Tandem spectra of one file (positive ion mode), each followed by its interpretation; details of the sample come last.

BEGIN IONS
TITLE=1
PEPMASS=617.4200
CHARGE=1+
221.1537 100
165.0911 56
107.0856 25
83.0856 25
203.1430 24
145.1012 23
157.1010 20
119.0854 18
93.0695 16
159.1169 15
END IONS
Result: Ion C40H57O5+, likely [M+H]+ of C40H56O5; structure open. Estimated probability 0.88. tR 5.6 min.
Assigned peaks: 83.0856: C6H11+ | 93.0695: C7H9+ | 107.0856: C8H11+ | 119.0854: C9H11+ | 145.1012: C11H13+ | 157.1010: C12H13+ | 159.1169: C12H15+ | 165.0911: C10H13O2+ | 203.1430: C14H19O+ | 221.1537: C14H21O2+

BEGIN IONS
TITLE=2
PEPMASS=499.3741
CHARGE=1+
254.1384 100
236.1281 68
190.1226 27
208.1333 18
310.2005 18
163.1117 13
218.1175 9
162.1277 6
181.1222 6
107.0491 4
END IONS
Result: Tentative composition C27H51N2O6+. Estimated probability 0.61. tR 5.7 min.
Assigned peaks: 107.0491: C7H7O+ | 162.1277: C11H16N+ | 163.1117: C11H15O+ | 181.1222: C11H17O2+ | 190.1226: C12H16NO+ | 208.1333: C12H18NO2+ | 218.1175: C13H16NO2+ | 236.1281: C13H18NO3+ | 254.1384: C13H20NO4+ | 310.2005: C17H28NO4+

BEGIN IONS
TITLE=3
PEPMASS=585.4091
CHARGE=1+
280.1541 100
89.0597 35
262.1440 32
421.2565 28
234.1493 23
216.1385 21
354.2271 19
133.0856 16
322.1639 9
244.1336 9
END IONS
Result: Low-mass fragments fit 89.0597 C4H9O2+. tR 5.7 min.

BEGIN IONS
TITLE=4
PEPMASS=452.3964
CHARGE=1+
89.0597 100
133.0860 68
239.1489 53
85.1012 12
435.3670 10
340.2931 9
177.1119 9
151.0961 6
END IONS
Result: Likely CCCCCCCCCCCCCCOCCOCCOCCOCCOCCO or a close isomer (C24H50O6, [M+NH4]+). Estimated probability 0.74. tR 5.7 min.
Assigned peaks: 85.1012: C6H13+ | 151.0961: C6H15O4+ | 239.1489: C10H23O6+ | 435.3670: C24H51O6+ loss of NH3
Chance of each structure for C24H50O6 [M+NH4]+: CCCCCCCCCCCCCCOCCOCCOCCOCCOCCO, p=0.74 | something else, p=0.26

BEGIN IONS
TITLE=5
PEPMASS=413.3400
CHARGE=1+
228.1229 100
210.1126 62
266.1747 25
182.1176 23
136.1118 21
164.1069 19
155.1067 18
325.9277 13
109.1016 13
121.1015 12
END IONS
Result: Low-mass fragments fit 155.1067 C9H15O2+, 136.1118 C9H14N+, 121.1015 C9H13+, 109.1016 C8H13+. tR 5.7 min.

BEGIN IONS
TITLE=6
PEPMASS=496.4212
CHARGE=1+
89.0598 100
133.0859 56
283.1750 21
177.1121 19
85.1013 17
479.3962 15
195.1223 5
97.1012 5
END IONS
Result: Ion C26H58NO7+, likely [M+NH4]+ of C26H54O7; structure open. Estimated probability 0.89. tR 5.7 min.
Assigned peaks: 85.1013: C6H13+ | 97.1012: C7H13+ | 195.1223: C8H19O5+ | 283.1750: C12H27O7+ | 479.3962: C26H55O7+ loss of NH3
Chance of each structure for C26H54O7 [M+NH4]+: 3,6,9,12,15,18-Hexaoxadotriacontan-1-ol, CCCCCCCCCCCCCCOCCOCCOCCOCCOCCOCCO, p=0.30 | CCCCCCCCCCCCC(C)OCCOCCOCCOCCOCCOCCO (in silico), p=0.07 | something else, p=0.63

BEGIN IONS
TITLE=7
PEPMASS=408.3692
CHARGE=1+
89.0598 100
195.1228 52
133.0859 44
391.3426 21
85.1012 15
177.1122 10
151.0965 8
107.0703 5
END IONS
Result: [M+NH4]+ of C22H46O5; a weak lead is 2-[2-[2-(2-tetradecoxyethoxy)ethoxy]ethoxy]ethanol, CCCCCCCCCCCCCCOCCOCCOCCOCCO or something close to it. Likely class: Organooxygen compounds. Estimated probability 0.69. tR 5.7 min.
Assigned peaks: 85.1012: C6H13+ | 107.0703: C4H11O3+ | 151.0965: C6H15O4+ | 195.1228: C8H19O5+ | 391.3426: C22H47O5+ loss of NH3
Chance of each structure for C22H46O5 [M+NH4]+: 2-[2-[2-(2-tetradecoxyethoxy)ethoxy]ethoxy]ethanol, CCCCCCCCCCCCCCOCCOCCOCCOCCO, p=0.69 | something else, p=0.31

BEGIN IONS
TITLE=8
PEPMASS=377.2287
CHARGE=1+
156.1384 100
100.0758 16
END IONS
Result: Formula candidates: C17H33N2O7+, score 0.61. Under C17H33N2O7+: peaks explained: 156.1384 C9H18NO+, 100.0758 C5H10NO+. tR 5.7 min.

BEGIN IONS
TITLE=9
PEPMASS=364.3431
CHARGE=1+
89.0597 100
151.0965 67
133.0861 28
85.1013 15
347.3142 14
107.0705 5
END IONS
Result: [M+NH4]+ of C20H42O4; a weak lead is 2-[2-(2-tetradecoxyethoxy)ethoxy]ethanol, CCCCCCCCCCCCCCOCCOCCOCCO or something close to it. Estimated probability 0.61. tR 5.7 min.
Assigned peaks: 85.1013: C6H13+ | 107.0705: C4H11O3+ | 151.0965: C6H15O4+ | 347.3142: C20H43O4+ loss of NH3
Chance of each structure for C20H42O4 [M+NH4]+: 2-[2-(2-tetradecoxyethoxy)ethoxy]ethanol, CCCCCCCCCCCCCCOCCOCCOCCO, p=0.61 | something else, p=0.39

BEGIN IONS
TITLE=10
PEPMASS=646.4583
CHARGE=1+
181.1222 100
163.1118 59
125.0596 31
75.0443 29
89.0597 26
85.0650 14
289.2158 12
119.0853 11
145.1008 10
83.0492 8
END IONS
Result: Formula candidates: C40H60N3O4+, score 0.21. Low-mass fragments fit 163.1118 C11H15O+, 145.1008 C11H13+, 125.0596 C7H9O2+, 119.0853 C9H11+, 89.0597 C4H9O2+, 85.0650 C5H9O+, 83.0492 C5H7O+, 75.0443 C3H7O2+. tR 5.8 min.

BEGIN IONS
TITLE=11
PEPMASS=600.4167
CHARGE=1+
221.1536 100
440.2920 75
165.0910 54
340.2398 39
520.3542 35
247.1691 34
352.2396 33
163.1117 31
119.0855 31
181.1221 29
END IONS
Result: Formula candidates: C36H59NO4P+, score 0.15. Low-mass fragments fit 163.1117 C11H15O+, 119.0855 C9H11+. tR 5.8 min.

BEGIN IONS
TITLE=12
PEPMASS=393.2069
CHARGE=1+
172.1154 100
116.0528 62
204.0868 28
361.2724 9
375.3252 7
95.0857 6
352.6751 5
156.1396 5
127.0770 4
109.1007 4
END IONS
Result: Ion C18H37N2OS3+, likely [M+H]+ of C18H36N2OS3; structure open. Estimated probability 0.74. tR 5.8 min.
Assigned peaks: 95.0857: C7H11+ | 109.1007: C8H13+ | 116.0528: C5H10NS+ | 172.1154: C9H18NS+ | 204.0868: C9H18NS2+
Chance of each structure for C18H36N2OS3 [M+H]+: CCCCN(CCCC)C(=O)SSC(=S)N(CCCC)CCCC (in silico), p=0.10 | CCCCN(CCCC)C(=S)S(=O)C(=S)N(CCCC)CCCC (in silico), p=0.05 | something else, p=0.85

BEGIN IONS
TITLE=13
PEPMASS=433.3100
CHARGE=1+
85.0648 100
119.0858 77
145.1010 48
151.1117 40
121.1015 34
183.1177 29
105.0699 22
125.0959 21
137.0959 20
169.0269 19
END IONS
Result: Tentative composition C30H41O2+. Estimated probability 0.81. tR 5.8 min.
Assigned peaks: 85.0648: C5H9O+ | 105.0699: C8H9+ | 119.0858: C9H11+ | 121.1015: C9H13+ | 125.0959: C8H13O+ | 137.0959: C9H13O+ | 145.1010: C11H13+ | 151.1117: C10H15O+ | 183.1177: C14H15+
Chance of each structure for C30H42O3 [M+H-H2O]+: CC(C=CC=C(C)C=CC1=C(C)CC(O)CC1(C)C)=CC=CC=C(C)C=CC(=O)C(C)(C)O, p=0.06 | CC(C=CC=C(C)C=CC12OC1(C)CC(O)CC2(C)C)=CC=CC=C(C)C=CC=C(C)CO (in silico), p=0.05 | something else, p=0.89

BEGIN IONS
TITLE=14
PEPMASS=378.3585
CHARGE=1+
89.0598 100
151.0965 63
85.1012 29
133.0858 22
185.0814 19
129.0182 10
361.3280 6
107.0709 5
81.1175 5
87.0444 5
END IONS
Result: [M+NH4]+ of C21H44O4; a weak lead is 2-[2-(2-pentadecoxyethoxy)ethoxy]ethanol, CCCCCCCCCCCCCCCOCCOCCOCCO or something close to it. Estimated probability 0.65. tR 5.8 min.
Assigned peaks: 85.1012: C6H13+ | 87.0444: C4H7O2+ | 107.0709: C4H11O3+ | 151.0965: C6H15O4+
Chance of each structure for C21H44O4 [M+NH4]+: 2-[2-(2-pentadecoxyethoxy)ethoxy]ethanol, CCCCCCCCCCCCCCCOCCOCCOCCO, p=0.65 | something else, p=0.35

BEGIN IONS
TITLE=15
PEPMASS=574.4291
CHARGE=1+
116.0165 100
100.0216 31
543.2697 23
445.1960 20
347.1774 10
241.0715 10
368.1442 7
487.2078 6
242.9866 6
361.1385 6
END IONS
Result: Tentative composition C31H60NO8+. A better scan would help confirm this. Much of the strong signal is not assigned to this ion. tR 5.8 min.

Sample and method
Organism: Zea mays
Instrument: Q-Exactive
Preparation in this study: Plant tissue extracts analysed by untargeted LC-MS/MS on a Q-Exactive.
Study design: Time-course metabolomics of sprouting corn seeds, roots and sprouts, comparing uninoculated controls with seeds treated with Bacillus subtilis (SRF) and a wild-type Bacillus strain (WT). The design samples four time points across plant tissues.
Treatment: uninoculated control
Material: sprout
Time: time point T3
Project: Corn Time Laps II
